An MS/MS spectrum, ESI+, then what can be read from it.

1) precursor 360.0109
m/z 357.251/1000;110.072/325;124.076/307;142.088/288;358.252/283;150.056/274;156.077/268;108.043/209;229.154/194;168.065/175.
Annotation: Likely inorganic or metal-containing ion. This scan alone may not settle the call. RT = 0.2 min

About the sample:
Source given for the study: food metagenome
Acquired on: maXis
Preparation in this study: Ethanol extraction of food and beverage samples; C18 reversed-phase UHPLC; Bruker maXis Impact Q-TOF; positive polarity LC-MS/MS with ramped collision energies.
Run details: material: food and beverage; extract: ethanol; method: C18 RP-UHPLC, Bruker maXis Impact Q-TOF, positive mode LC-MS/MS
Dataset: Global Foodomics dataset 3500
MassIVE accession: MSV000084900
